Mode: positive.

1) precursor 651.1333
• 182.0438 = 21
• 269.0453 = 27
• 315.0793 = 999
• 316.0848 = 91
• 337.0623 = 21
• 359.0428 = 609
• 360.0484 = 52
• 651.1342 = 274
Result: Formula candidates: C32H27O15+ 0.43. It comes off at 19 s.

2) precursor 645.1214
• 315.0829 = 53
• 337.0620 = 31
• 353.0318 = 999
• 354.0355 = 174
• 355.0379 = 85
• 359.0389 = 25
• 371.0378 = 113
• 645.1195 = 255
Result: Formula candidates: C27H30ClO16+ 0.10. It comes off at 19 s.

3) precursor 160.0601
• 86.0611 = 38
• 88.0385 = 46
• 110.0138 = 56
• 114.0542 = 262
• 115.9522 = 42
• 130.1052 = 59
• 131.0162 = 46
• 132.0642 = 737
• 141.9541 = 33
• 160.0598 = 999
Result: Ion formula C6H10NO4+; adduct and structure open. A better scan would help confirm this. Confidence 0.94. It comes off at 21 s.
Peaks:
- 86.0611: C4H8NO+
- 88.0385: C3H6NO2+
- 114.0542: C5H8NO2+
- 132.0642: C5H10NO3+
- 160.0598: precursor

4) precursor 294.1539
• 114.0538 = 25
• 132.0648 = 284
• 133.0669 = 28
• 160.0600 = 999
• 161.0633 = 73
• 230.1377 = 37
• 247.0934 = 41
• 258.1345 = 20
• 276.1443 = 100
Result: C12H24NO7+; most likely C12H23NO7 as [M+H]+. No structure assigned. Class: Carboxylic acids and derivatives. Confidence 0.77. It comes off at 26 s.
Peaks:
- 132.0648: C5H10NO3+
- 160.0600: C6H10NO4+
- 276.1443: C12H22NO6+

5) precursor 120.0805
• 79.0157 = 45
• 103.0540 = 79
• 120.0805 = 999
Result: Ion formula C8H10N+; adduct and structure open. A better scan would help confirm this. Confidence 0.97. It comes off at 34 s.
Peaks:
- 103.0540: C8H7+
- 120.0805: precursor

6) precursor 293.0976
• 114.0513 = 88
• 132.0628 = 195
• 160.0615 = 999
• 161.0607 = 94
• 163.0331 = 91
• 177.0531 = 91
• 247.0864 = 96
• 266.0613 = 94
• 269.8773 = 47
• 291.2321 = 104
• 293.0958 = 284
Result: [M+H]+ of C10H16N2O8, probably EDTA, O=C(O)CN(CCN(CC(=O)O)CC(=O)O)CC(=O)O. A better scan would help confirm this. Confidence 0.85. It comes off at 61 s.
Structure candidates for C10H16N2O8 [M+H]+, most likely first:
- EDTA, O=C(O)CN(CCN(CC(=O)O)CC(=O)O)CC(=O)O (85%)
- not listed (15%)
Peaks:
- 163.0331: C4H7N2O5+
- 293.0958: precursor

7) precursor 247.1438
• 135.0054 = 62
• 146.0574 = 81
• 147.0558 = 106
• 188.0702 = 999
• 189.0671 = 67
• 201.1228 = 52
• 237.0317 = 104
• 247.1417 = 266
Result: Ion formula probably C14H19N2O2+. A better scan would help confirm this. Confidence 0.88. It comes off at 118 s.
Peaks:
- 147.0558: C8H7N2O+
- 188.0702: C11H10NO2+
- 247.1417: precursor

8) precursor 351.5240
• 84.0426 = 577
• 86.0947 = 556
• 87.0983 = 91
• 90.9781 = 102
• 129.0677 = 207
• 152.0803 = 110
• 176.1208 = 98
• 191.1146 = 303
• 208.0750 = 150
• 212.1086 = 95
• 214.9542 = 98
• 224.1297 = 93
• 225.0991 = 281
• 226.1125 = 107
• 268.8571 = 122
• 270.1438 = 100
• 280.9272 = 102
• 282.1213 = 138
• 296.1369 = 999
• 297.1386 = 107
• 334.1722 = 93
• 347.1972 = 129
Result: Fragments with one fitting formula: 86.0947 C5H12N+. It comes off at 128 s.

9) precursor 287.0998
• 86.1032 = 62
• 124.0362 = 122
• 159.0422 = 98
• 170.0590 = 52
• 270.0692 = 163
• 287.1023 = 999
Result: Ion formula C13H16N2NaO4+; adduct and structure open. A better scan would help confirm this. Confidence 0.98. It comes off at 131 s.
Peaks:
- 124.0362: C4H7NNaO2+
- 170.0590: C11H8NO+
- 287.1023: precursor

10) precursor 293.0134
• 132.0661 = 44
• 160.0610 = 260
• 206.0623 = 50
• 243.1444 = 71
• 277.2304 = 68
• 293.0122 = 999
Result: Tentatively sulfamethizole, Cc1nnc(NS(=O)(=O)c2ccc(N)cc2)s1 (C9H10N4O2S2, [M+Na]+). Class: Benzene and substituted derivatives. Another ion of the same compound would help confirm this. Confidence 0.64. It comes off at 148 s.

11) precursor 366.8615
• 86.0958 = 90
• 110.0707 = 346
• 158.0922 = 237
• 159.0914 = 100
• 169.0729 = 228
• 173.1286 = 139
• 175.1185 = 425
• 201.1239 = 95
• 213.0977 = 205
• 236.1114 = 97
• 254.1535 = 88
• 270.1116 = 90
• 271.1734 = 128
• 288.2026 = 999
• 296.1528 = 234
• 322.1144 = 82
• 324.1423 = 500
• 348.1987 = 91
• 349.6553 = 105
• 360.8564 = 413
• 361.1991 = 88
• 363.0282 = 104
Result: Fragments with one fitting formula: 86.0958 C5H12N+. It comes off at 148 s.

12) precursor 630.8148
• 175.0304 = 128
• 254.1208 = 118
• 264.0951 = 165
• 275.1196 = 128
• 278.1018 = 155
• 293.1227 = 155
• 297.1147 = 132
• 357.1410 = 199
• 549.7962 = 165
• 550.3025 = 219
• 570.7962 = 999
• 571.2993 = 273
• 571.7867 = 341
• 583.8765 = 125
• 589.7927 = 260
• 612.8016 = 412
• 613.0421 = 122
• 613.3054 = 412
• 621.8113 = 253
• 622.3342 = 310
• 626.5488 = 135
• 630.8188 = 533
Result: Mass differences fit H2O to 612.8016, C2H4O2 to 570.7962. It comes off at 154 s.

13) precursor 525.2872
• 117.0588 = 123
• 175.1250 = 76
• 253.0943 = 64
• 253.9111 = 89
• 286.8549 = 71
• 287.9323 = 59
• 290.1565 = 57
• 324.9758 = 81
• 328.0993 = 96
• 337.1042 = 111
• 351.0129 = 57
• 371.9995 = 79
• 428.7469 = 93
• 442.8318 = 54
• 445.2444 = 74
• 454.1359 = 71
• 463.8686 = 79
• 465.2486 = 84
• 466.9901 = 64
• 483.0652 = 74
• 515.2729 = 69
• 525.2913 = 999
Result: Ion formula probably C22H46NaO12+. Another ion of the same compound would help confirm this. It comes off at 156 s.

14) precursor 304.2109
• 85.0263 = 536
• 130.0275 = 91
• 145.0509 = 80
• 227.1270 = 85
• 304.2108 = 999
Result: Ion formula C15H30NO5+; adduct and structure open. Class: Fatty Acyls. A better scan would help confirm this. Confidence 0.98. It comes off at 158 s.
Peaks:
- 85.0263: C4H5O2+
- 227.1270: C12H19O4+
- 304.2108: precursor

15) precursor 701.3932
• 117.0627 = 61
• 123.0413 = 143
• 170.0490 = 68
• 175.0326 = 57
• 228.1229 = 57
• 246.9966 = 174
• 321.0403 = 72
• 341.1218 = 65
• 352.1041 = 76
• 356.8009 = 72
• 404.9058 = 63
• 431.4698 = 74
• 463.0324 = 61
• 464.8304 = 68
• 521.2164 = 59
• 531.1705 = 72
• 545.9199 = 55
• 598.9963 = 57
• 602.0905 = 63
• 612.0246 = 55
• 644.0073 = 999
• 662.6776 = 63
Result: Ion formula probably C30H62NaO16+. Another ion of the same compound would help confirm this. Much of the strong signal is not assigned to this ion. It comes off at 165 s.

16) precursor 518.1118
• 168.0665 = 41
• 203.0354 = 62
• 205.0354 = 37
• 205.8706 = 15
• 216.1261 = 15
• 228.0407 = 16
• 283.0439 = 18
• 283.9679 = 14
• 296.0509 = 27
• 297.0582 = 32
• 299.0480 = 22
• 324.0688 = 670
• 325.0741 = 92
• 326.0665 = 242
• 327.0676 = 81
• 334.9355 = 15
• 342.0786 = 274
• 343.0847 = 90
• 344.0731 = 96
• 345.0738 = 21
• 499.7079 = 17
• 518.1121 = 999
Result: [M+H]+ of C24H21ClFN3O7; a weak lead is 1-hydroxymidazolam beta-glucuronide, O=C(O)C1OC(OCc2ncc3n2-c2ccc(Cl)cc2C(c2ccccc2F)=NC3)C(O)C(O)C1O or something close to it. Class: Benzodiazepines. Confidence 0.66. It comes off at 170 s.
Structure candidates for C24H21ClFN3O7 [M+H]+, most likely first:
- 1-hydroxymidazolam beta-glucuronide, O=C(O)C1OC(OCc2ncc3n2-c2ccc(Cl)cc2C(c2ccccc2F)=NC3)C(O)C(O)C1O (66%)
- 4-hydroxymidazolam beta-glucuronide, Cc1ncc2n1-c1ccc(Cl)cc1C(c1ccccc1F)=NC2OC1OC(C(=O)O)C(O)C(O)C1O (5%)
- not listed (29%)
Peaks:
- 297.0582: C17H11ClFN2+
- 324.0688: C18H12ClFN3+
- 342.0786: C18H14ClFN3O+
- 518.1121: precursor

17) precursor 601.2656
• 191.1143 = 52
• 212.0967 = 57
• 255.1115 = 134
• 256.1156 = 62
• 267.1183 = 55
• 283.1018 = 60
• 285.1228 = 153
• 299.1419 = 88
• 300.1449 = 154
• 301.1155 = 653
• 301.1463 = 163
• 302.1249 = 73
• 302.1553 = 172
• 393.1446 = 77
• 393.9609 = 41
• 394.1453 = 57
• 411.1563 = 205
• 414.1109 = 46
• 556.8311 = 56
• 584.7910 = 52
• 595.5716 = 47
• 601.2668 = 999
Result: C33H37N4O7+; most likely C33H36N4O7 as [M+H]+. No structure assigned. Class: Tetrapyrroles and derivatives. Confidence 0.88. It comes off at 172 s.
Peaks:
- 255.1115: C15H15N2O2+
- 283.1018: C11H15N4O5+
- 285.1228: C16H17N2O3+
- 299.1419: C22H19O+
- 300.1449: C14H22NO6+
- 394.1453: C26H20NO3+
- 414.1109: C23H16N3O5+
- 601.2668: precursor

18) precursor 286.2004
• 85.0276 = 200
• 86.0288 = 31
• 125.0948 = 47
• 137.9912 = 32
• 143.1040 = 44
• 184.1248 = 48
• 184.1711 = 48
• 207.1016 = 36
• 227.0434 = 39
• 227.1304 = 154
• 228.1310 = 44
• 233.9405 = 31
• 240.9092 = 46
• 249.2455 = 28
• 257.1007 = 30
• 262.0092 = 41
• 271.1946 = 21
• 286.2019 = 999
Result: Ion formula C15H28NO4+; adduct and structure open. It comes off at 173 s.

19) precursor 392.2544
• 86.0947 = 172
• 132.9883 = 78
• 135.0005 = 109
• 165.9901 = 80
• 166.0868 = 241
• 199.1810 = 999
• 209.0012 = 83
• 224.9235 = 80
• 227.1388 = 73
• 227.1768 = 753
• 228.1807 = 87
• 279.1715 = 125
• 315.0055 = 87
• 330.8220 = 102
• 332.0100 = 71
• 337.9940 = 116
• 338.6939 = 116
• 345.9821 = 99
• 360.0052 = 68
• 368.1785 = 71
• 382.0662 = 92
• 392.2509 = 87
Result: Ion formula probably C21H34N3O4+. Confidence 0.77. It comes off at 174 s.
Structure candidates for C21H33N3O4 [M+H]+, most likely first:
- Leu-Leu-Phe, CC(C)CC(N)C(=O)NC(CC(C)C)C(=O)NC(Cc1ccccc1)C(=O)O (15%)
- Ile-Leu-Phe, CCC(C)C(N)C(=O)NC(CC(C)C)C(=O)NC(Cc1ccccc1)C(=O)O (14%)
- Ile-Ile-Phe, CCC(C)C(N)C(=O)NC(C(=O)NC(Cc1ccccc1)C(=O)O)C(C)CC (10%)
- Leu-Ile-Phe, CCC(C)C(NC(=O)C(N)CC(C)C)C(=O)NC(Cc1ccccc1)C(=O)O (8%)
- CCCCC(N)C(=O)NC(CC(C)C)C(=O)NC(Cc1ccccc1)C(=O)O (7%)
- not listed (46%)
Peaks:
- 86.0947: C5H12N+
- 166.0868: C9H12NO2+
- 199.1810: C11H23N2O+
- 227.1388: C11H19N2O3+
- 392.2509: precursor

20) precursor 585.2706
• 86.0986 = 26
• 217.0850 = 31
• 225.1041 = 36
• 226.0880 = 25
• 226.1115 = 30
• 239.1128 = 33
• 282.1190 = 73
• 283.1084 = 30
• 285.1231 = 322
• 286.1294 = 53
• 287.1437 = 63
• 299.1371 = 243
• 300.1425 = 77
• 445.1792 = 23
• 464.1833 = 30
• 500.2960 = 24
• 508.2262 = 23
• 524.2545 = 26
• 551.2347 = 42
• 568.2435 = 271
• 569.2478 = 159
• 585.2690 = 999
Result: Ion formula probably C33H37N4O6+. Class: Tetrapyrroles and derivatives. Confidence 0.84. It comes off at 175 s.
Structure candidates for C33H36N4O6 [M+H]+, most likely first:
- C=CC1=C(C)C(=O)NC1=Cc1[nH]c(Cc2[nH]c(C=C3NC(=O)C(C)=C3C=C)c(C)c2CCC(=O)O)c(CCC(=O)O)c1C (7%)
- C=Cc1c(O)[nH]c(=Cc2[nH]c(Cc3[nH]c(C=c4[nH]c(O)c(C=C)c4=C)c(C)c3CCC(=O)O)c(CCC(=O)O)c2C)c1=C (7%)
- C=C=c1c(C)c(O)[nH]c1=Cc1[nH]c(Cc2[nH]c(C=c3[nH]c(O)c(C)c3=C=C)c(C)c2CCC(=O)O)c(CCC(=O)O)c1C (6%)
- not listed (80%)
Peaks:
- 217.0850: C13H13O3+
- 239.1128: C10H15N4O3+
- 287.1437: C21H19O+
- 299.1371: C17H19N2O3+
- 445.1792: C31H25O3+
- 508.2262: C31H30N3O4+
- 524.2545: C32H34N3O4+
- 568.2435: C33H34N3O6+
- 585.2690: precursor

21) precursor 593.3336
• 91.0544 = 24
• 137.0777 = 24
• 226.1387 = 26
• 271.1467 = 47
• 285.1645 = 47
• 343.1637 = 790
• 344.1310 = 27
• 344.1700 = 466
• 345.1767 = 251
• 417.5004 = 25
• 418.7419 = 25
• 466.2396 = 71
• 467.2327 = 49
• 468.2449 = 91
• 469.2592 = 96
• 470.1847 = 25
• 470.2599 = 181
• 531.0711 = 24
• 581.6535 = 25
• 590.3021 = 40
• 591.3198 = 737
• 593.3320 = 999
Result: C33H45N4O6+; most likely C33H44N4O6 as [M+H]+. No structure assigned. Class: Tetrapyrroles and derivatives. Confidence 0.84. It comes off at 183 s.
Structure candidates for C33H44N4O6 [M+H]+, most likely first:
- CCC1=C(C)C(=O)NC1CC1=NC(=Cc2[nH]c(CC3NC(=O)C(CC)C3C)c(C)c2CCC(=O)O)C(CCC(=O)O)=C1C (in silico) (12%)
- CCC=C(C)C(Cc1[nH]c(C=C2N=C(CC3NC(=O)C(C)=C3CC)C(C)=C2CCC(=O)O)c(CCC(=O)O)c1C)NC=O (4%)
- not listed (84%)
Peaks:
- 271.1467: C21H19+
- 285.1645: C22H21+
- 343.1637: C19H23N2O4+
- 466.2396: C31H32NO3+
- 467.2327: C30H31N2O3+
- 468.2449: C26H34N3O5+
- 470.2599: C26H36N3O5+
- 593.3320: precursor

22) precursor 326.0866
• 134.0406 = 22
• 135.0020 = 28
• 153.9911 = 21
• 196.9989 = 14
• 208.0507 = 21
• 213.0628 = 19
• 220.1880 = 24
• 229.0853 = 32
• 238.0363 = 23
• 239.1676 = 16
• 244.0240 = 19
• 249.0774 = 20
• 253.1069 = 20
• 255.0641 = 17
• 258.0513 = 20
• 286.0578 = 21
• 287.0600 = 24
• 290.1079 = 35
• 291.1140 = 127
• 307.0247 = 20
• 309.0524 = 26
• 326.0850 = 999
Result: [M+H]+ of C18H13ClFN3, probably Midazolam, Cc1ncc2n1-c1ccc(Cl)cc1C(c1ccccc1F)=NC2. It comes off at 183 s.

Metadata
Organism: Homo sapiens
Mass spectrometer: maXis
Study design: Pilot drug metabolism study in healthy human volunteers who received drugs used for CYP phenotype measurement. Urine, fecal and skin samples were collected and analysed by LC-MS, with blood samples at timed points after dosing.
Data set: DrugMetabolism
MassIVE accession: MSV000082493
